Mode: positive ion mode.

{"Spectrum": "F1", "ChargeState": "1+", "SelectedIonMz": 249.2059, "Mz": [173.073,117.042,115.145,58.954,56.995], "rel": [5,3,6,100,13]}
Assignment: The ion is C13H29O4+. This scan alone may not settle the call. Some main peaks are unassigned, so the spectrum may be mixed. Eluted at 688 s.

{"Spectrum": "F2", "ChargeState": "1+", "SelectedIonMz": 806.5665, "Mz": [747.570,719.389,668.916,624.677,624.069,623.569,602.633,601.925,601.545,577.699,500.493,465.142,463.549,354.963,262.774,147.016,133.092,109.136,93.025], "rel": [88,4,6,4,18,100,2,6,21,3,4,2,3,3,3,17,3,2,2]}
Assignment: Ion formula probably C46H81NO8P+. This scan alone may not settle the call. Eluted at 689 s.

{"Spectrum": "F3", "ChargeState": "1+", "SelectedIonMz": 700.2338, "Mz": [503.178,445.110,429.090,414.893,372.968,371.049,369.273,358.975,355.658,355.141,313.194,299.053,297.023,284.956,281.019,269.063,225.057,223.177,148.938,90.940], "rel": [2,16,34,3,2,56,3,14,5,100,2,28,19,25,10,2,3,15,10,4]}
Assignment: Reads as siloxane background ion. This scan alone may not settle the call. Eluted at 687 s.

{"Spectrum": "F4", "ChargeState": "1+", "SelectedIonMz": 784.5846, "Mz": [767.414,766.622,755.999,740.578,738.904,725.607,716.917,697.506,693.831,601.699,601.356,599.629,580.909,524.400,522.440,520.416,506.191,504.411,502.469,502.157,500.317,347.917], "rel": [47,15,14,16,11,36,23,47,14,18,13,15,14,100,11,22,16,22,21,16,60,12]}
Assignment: Ion formula probably C44H83NO8P+. Eluted at 688 s.

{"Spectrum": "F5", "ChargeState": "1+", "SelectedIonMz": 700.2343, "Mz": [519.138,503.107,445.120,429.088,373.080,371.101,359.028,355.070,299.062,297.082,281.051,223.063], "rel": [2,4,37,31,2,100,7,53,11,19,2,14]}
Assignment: Reads as siloxane background ion. Eluted at 691 s.

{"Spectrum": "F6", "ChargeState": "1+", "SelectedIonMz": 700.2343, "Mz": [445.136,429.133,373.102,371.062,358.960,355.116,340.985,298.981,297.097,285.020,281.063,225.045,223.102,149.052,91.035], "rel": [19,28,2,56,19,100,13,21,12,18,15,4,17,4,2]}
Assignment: Reads as siloxane background ion. This scan alone may not settle the call. Eluted at 690 s.

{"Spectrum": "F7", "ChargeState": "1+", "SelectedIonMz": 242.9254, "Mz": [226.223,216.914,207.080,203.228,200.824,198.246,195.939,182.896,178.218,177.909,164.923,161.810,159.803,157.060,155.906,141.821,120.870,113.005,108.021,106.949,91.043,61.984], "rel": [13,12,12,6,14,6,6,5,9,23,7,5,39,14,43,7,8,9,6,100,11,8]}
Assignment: Reads as inorganic or metal-containing ion. Eluted at 686 s.

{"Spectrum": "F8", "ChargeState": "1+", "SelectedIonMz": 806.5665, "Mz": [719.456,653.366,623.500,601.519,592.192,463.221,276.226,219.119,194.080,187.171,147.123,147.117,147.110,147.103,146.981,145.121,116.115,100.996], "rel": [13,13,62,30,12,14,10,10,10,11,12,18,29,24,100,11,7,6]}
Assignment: Tentatively the lipid PC 36:3 (C44H82NO8P, [M+Na]+). Eluted at 690 s.
Fragment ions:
146.981: C2H5NaO4P+
147.117: C11H15+
194.080: C10H12NO3+
463.221: C23H37NaO6P+
601.519: C39H69O4+

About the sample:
Organism: Komagataella phaffii
MS platform: Orbitrap ID-X
Preparation in this study: Reverse phase Acquity HSS T3 column (2.1x150 mm, 1.8 um), ACN/water and IPA/ACN with ammonium formate and formic acid, 23 min gradient; Orbitrap ID-X, positive mode, MSn with ion trap MS3.
Run details: method: reverse phase, positive mode, MSn (MS3) on Orbitrap ID-X; material: yeast cells
Project: Komagataella phaffii lipids RP IDX
